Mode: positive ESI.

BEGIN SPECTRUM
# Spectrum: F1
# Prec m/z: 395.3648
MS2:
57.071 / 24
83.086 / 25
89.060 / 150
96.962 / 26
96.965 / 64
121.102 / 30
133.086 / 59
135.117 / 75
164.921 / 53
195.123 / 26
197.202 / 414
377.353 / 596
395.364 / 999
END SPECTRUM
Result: Ion formula probably C24H47N2O2+. RT 614 s. CE 27.5.
Candidates for C24H46N2O2 [M+H]+, with the chance of each: 1,14-diazacyclohexacosane-2,15-dione, O=C1CCCCCCCCCCCNC(=O)CCCCCCCCCCCN1 35% | something else 65%
Annotated peaks: 57.071 C4H9+ | 83.086 C6H11+ | 197.202 C12H25N2+ | 377.353 C24H45N2O+ (loss of H2O) | 395.364 C24H47N2O2+ (precursor)

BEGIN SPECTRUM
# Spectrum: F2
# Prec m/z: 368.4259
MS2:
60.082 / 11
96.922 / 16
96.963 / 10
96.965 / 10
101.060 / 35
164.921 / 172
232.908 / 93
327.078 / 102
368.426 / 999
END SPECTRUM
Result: Ion formula probably C25H54N+. RT 616 s. CE 27.5.

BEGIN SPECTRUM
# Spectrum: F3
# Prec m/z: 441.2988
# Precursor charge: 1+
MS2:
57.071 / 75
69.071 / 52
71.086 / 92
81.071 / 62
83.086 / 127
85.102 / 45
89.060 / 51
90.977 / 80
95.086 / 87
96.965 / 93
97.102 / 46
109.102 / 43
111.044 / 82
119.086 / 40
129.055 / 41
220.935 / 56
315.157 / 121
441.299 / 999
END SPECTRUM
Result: [M+Na]+ of C26H42O4; a weak lead is Diisononyl phthalate, CC(C)CCCCCCOC(=O)c1ccccc1C(=O)OCCCCCCC(C)C or something close to it. Class: Benzene and substituted derivatives. This ion alone may not settle the call. RT 614 s. CE 27.5.
Annotated peaks: 57.071 C4H9+ | 69.071 C5H9+ | 71.086 C5H11+ | 81.071 C6H9+ | 83.086 C6H11+ | 85.102 C6H13+ | 95.086 C7H11+ | 97.102 C7H13+ | 109.102 C8H13+ | 111.044 C6H7O2+ | 119.086 C9H11+ | 129.055 C6H9O3+ | 315.157 C17H24NaO4+ | 441.299 C26H42NaO4+ (precursor)

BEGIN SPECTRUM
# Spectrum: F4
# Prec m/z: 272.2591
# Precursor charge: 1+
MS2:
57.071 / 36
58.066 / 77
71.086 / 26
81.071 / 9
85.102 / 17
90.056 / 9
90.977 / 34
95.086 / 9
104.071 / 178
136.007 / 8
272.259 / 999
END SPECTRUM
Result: [M+H]+ of C16H33NO2; probably 2-(Dodecyldimethylammonio)acetate, CCCCCCCCCCCC[N+](C)(C)CC(=O)[O-] or a near isomer. RT 613 s. CE 27.5.
Candidates for C16H33NO2 [M+H]+, with the chance of each: 2-(Dodecyldimethylammonio)acetate, CCCCCCCCCCCC[N+](C)(C)CC(=O)[O-] 71% | something else 29%
Annotated peaks: 57.071 C4H9+ | 58.066 C3H8N+ | 71.086 C5H11+ | 81.071 C6H9+ | 85.102 C6H13+ | 90.056 C3H8NO2+ | 95.086 C7H11+ | 104.071 C4H10NO2+ | 272.259 C16H34NO2+ (precursor)

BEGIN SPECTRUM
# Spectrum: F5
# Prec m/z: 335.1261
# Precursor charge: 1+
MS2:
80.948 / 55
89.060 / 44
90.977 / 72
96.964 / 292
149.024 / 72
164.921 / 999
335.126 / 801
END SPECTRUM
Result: Ion formula C19H20NaO4+; adduct and structure open. This ion alone may not settle the call. Much of the strong signal is not assigned to this ion. RT 610 s. CE 27.5.

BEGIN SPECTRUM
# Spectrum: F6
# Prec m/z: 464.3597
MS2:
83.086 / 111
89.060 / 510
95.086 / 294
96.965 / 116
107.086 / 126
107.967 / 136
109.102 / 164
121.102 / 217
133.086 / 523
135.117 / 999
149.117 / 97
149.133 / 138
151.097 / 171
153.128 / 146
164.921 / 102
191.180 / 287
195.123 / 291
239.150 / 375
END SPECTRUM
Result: Ion formula probably C24H50NO7+. This spectrum alone may not be enough to confirm it. RT 616 s. CE 27.5.
Candidates for C24H46O7 [M+NH4]+, with the chance of each: Tetraethylene glycol di(2-ethylhexanoate), CCCCC(CC)C(=O)OCCOCCOCCOCCOC(=O)C(CC)CCCC 48% | 2-[2-[2-(2-octanoyloxyethoxy)ethoxy]ethoxy]ethyl octanoate, CCCCCCCC(=O)OCCOCCOCCOCCOC(=O)CCCCCCC 3% | something else 49%
Annotated peaks: 83.086 C6H11+ | 95.086 C7H11+ | 107.086 C8H11+ | 109.102 C8H13+ | 149.117 C7H17O3+ | 149.133 C11H17+ | 151.097 C6H15O4+ | 153.128 C10H17O+ | 191.180 C14H23+ | 195.123 C8H19O5+ | 239.150 C10H23O6+

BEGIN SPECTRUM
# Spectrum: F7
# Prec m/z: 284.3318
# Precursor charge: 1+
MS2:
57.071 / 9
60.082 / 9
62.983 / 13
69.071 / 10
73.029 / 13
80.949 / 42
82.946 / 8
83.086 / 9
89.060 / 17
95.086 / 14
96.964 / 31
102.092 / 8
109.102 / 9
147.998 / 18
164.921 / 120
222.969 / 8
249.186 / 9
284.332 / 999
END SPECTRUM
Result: Ion formula probably C19H42N+. This spectrum alone may not be enough to confirm it. The spectrum may be mixed. RT 608 s. CE 27.5.

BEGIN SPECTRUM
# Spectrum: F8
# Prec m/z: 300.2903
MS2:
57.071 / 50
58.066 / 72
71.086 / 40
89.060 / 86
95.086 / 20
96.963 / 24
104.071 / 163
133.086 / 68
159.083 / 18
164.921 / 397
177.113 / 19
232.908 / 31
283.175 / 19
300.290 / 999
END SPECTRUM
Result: Ion formula C18H38NO2+; adduct and structure open. RT 608 s. CE 27.5.

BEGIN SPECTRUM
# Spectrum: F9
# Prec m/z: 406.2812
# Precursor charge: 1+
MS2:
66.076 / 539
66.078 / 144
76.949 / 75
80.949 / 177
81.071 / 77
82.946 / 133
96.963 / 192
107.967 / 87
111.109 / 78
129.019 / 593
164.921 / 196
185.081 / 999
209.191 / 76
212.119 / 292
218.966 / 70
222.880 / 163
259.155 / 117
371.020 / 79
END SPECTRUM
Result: Likely formula C20H36O7 ([M+NH4]+, ion C20H40NO7+). RT 612 s. CE 27.5.

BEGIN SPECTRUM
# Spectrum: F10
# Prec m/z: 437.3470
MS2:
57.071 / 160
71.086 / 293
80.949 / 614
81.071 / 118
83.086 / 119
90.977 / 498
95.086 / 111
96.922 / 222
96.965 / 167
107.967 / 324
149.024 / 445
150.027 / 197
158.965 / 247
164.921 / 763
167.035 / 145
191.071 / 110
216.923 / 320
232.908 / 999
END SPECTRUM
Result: Ion formula C26H46NO4+; adduct and structure open. The selected precursor is its M+1 isotope peak. RT 614 s. CE 27.5.

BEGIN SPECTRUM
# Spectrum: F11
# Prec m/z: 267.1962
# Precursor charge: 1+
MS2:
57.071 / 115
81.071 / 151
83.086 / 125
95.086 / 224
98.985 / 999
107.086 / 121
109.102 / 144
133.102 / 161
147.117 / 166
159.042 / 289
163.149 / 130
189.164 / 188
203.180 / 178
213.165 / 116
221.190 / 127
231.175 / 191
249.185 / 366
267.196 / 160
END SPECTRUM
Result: Ion formula C16H27O3+; adduct and structure open. RT 611 s. CE 27.5.
Annotated peaks: 57.071 C4H9+ | 81.071 C6H9+ | 83.086 C6H11+ | 95.086 C7H11+ | 107.086 C8H11+ | 109.102 C8H13+ | 133.102 C10H13+ | 147.117 C11H15+ | 163.149 C12H19+ | 189.164 C14H21+ (loss of C2H6O3) | 203.180 C15H23+ (loss of CH2O2 + H2O) | 213.165 C16H21+ (loss of 3 H2O) | 221.190 C15H25O+ (loss of CH2O2) | 231.175 C16H23O+ (loss of 2 H2O) | 249.185 C16H25O2+ (loss of H2O) | 267.196 C16H27O3+ (precursor)

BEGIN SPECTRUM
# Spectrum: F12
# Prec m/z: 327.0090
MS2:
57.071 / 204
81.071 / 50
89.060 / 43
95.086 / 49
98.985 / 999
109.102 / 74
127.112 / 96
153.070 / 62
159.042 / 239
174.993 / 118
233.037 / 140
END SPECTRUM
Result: Ion formula probably C9H19Cl3O4P+. The spectrum may be mixed. RT 611 s. CE 27.5.

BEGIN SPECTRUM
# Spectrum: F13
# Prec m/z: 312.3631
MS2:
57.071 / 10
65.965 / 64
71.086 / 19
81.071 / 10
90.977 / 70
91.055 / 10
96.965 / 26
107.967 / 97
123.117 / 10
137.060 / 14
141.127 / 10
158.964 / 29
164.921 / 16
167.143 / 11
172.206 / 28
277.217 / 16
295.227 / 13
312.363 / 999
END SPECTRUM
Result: Ion formula probably C21H46N+. This spectrum alone may not be enough to confirm it. The spectrum may be mixed. RT 609 s. CE 27.5.

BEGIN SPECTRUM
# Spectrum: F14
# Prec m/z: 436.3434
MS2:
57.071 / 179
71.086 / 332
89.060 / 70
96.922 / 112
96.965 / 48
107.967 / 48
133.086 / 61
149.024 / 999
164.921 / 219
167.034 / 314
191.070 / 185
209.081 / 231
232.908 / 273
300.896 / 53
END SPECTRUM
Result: [M+NH4]+ of C26H42O4; a weak lead is Diisononyl phthalate, CC(C)CCCCCCOC(=O)c1ccccc1C(=O)OCCCCCCC(C)C or something close to it. Class: Benzene and substituted derivatives. RT 615 s. CE 27.5.
Candidates for C26H42O4 [M+NH4]+, with the chance of each: Diisononyl phthalate, CC(C)CCCCCCOC(=O)c1ccccc1C(=O)OCCCCCCC(C)C 27% | 3-O-pentadecyl 1-O-propyl benzene-1,3-dicarboxylate, CCCCCCCCCCCCCCCOC(=O)c1cccc(C(=O)OCCC)c1 3% | Dinonyl phthalate, CCCCCCCCCOC(=O)c1ccccc1C(=O)OCCCCCCCCC 3% | Octyl decyl phthalate, CCCCCCCCCCOC(=O)c1ccccc1C(=O)OCCCCCCCC 3% | something else 64%
Annotated peaks: 57.071 C4H9+ | 71.086 C5H11+ | 149.024 C8H5O3+ | 167.034 C8H7O4+ | 191.070 C11H11O3+ | 209.081 C11H13O4+

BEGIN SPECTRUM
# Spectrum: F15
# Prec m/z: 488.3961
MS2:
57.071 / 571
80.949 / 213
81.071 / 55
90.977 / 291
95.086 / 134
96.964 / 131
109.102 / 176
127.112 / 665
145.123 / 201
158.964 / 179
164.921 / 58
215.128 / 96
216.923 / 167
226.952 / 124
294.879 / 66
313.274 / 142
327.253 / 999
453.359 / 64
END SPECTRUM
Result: Ion formula probably C27H54NO6+. RT 616 s. CE 27.5.
Annotated peaks: 57.071 C4H9+ | 81.071 C6H9+ | 95.086 C7H11+ | 109.102 C8H13+ | 127.112 C8H15O+ | 145.123 C8H17O2+ | 327.253 C19H35O4+ | 453.359 C27H49O5+ (loss of H2O + NH3)

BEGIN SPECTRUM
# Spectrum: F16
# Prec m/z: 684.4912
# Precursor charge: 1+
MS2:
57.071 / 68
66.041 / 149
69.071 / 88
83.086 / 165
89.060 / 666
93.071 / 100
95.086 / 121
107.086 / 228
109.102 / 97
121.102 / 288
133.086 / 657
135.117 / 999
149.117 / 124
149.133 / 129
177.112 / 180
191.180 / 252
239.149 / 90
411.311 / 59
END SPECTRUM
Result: Likely formula C34H66O12 ([M+NH4]+, ion C34H70NO12+). RT 610 s. CE 27.5.
Candidates for C34H66O12 [M+NH4]+, with the chance of each: CC(C)CC(C)(C#CC(C)(CC(C)C)OCCOCCOCCOCCOCCO)OCCOCCOCCOCCOCCO 35% | something else 65%
Annotated peaks: 57.071 C4H9+ | 69.071 C5H9+ | 83.086 C6H11+ | 89.060 C4H9O2+ | 93.071 C7H9+ | 95.086 C7H11+ | 107.086 C8H11+ | 109.102 C8H13+ | 133.086 C6H13O3+ | 149.117 C7H17O3+ | 149.133 C11H17+ | 177.112 C8H17O4+ | 191.180 C14H23+

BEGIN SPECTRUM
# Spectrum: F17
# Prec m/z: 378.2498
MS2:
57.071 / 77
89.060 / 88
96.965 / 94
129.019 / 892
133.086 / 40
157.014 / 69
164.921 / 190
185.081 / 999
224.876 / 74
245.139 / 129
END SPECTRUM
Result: [M+NH4]+ of C18H32O7, probably Tributyl citrate, CCCCOC(=O)CC(O)(CC(=O)OCCCC)C(=O)OCCCC. Class: Carboxylic acids and derivatives. RT 613 s. CE 27.5.
Candidates for C18H32O7 [M+NH4]+, with the chance of each: Tributyl citrate, CCCCOC(=O)CC(O)(CC(=O)OCCCC)C(=O)OCCCC 72% | tris(2-methylpropyl) 2-hydroxypropane-1,2,3-tricarboxylate, CC(C)COC(=O)CC(O)(CC(=O)OCC(C)C)C(=O)OCC(C)C 5% | dibutyl 2-(1-butylperoxyethenyl)-2-hydroxybutanedioate, C=C(OOCCCC)C(O)(CC(=O)OCCCC)C(=O)OCCCC 3% | something else 20%
Annotated peaks: 57.071 C4H9+ | 89.060 C4H9O2+ | 129.019 C5H5O4+ | 133.086 C6H13O3+ | 157.014 C6H5O5+ | 185.081 C9H13O4+ | 245.139 C12H21O5+

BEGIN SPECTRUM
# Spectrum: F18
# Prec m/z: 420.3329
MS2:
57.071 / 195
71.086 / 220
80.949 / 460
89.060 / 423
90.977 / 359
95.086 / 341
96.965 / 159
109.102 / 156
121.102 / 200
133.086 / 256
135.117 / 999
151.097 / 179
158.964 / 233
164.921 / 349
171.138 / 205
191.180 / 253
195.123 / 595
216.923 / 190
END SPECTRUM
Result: Ion formula probably C22H46NO6+. RT 614 s. CE 27.5.
Annotated peaks: 57.071 C4H9+ | 71.086 C5H11+ | 95.086 C7H11+ | 109.102 C8H13+ | 151.097 C6H15O4+ | 171.138 C10H19O2+ | 191.180 C14H23+ | 195.123 C8H19O5+

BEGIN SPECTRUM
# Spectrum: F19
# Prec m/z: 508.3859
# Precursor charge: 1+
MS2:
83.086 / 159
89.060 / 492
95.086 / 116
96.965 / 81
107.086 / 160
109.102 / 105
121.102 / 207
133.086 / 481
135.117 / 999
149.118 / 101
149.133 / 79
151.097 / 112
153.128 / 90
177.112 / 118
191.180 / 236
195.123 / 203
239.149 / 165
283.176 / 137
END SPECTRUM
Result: Likely formula C26H50O8 ([M+NH4]+, ion C26H54NO8+). RT 615 s. CE 27.5.
Annotated peaks: 83.086 C6H11+ | 89.060 C4H9O2+ | 95.086 C7H11+ | 107.086 C8H11+ | 109.102 C8H13+ | 133.086 C6H13O3+ | 149.118 C7H17O3+ | 149.133 C11H17+ | 151.097 C6H15O4+ | 153.128 C10H17O+ | 177.112 C8H17O4+ | 191.180 C14H23+ | 195.123 C8H19O5+ | 239.149 C10H23O6+ | 283.176 C12H27O7+

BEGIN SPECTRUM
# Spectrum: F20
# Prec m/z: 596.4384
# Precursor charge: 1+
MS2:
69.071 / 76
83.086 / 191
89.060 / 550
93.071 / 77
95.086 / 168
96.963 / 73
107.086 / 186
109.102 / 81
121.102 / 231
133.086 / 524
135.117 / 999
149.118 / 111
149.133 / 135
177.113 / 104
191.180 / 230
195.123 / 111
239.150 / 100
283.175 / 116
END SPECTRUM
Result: Ion formula probably C30H62NO10+. RT 610 s. CE 27.5.
Annotated peaks: 69.071 C5H9+ | 83.086 C6H11+ | 89.060 C4H9O2+ | 93.071 C7H9+ | 95.086 C7H11+ | 107.086 C8H11+ | 109.102 C8H13+ | 133.086 C6H13O3+ | 149.118 C7H17O3+ | 149.133 C11H17+ | 177.113 C8H17O4+ | 191.180 C14H23+ | 195.123 C8H19O5+ | 239.150 C10H23O6+

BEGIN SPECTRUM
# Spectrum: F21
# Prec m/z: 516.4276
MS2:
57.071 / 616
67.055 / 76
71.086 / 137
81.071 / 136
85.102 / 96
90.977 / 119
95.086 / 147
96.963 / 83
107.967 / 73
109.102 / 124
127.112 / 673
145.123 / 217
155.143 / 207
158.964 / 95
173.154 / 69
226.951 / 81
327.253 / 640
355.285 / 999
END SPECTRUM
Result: Ion formula C29H58NO6+; adduct and structure open. Class: Glycerolipids. RT 615 s. CE 27.5.
Annotated peaks: 57.071 C4H9+ | 67.055 C5H7+ | 71.086 C5H11+ | 81.071 C6H9+ | 85.102 C6H13+ | 95.086 C7H11+ | 109.102 C8H13+ | 127.112 C8H15O+ | 145.123 C8H17O2+ | 155.143 C10H19O+ | 173.154 C10H21O2+ | 327.253 C19H35O4+

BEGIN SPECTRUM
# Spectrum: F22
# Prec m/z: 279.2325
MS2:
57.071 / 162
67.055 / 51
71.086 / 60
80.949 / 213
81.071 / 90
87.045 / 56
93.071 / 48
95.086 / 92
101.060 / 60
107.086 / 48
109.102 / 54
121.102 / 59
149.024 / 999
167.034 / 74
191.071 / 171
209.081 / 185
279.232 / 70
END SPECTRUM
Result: Ion formula C18H31O2+; adduct and structure open. This ion alone may not settle the call. Much of the strong signal is not assigned to this ion. The spectrum may be mixed. RT 608 s. CE 27.5.

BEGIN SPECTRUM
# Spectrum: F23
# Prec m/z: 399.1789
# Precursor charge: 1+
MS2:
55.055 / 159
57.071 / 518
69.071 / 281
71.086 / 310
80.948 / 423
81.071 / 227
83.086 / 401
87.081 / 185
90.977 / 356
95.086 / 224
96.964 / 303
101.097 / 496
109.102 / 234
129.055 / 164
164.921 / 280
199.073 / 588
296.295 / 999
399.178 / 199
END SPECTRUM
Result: Ion formula C18H32KO7+; adduct and structure open. Class: Carboxylic acids and derivatives. This ion alone may not settle the call. RT 609 s. CE 27.5.
Annotated peaks: 55.055 C4H7+ | 57.071 C4H9+ | 69.071 C5H9+ | 71.086 C5H11+ | 81.071 C6H9+ | 83.086 C6H11+ | 87.081 C5H11O+ | 95.086 C7H11+ | 101.097 C6H13O+ | 109.102 C8H13+ | 129.055 C6H9O3+ | 399.178 C18H32KO7+ (precursor)

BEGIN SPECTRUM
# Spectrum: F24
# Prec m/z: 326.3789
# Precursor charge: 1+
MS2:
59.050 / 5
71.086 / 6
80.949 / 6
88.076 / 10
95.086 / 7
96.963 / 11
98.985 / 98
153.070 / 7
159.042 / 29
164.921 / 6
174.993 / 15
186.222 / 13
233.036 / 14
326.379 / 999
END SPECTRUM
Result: Ion formula probably C22H48N+. RT 613 s. CE 27.5.

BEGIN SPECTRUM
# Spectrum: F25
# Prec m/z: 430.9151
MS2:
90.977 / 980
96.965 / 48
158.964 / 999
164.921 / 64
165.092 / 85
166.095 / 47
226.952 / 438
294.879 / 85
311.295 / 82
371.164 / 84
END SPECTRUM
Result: Reads as salt cluster ion (C6H6O12Na7+). RT 613 s. CE 27.5.

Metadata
Source: Homo sapiens
MS platform: Thermo Q Exactive Orbitrap
Sample metadata: material: adipose tissue; extract: hexane phase (neutral lipids); clinical group: healthy; extraction phase: HEX; sample source: Abdominal WAT
Dataset: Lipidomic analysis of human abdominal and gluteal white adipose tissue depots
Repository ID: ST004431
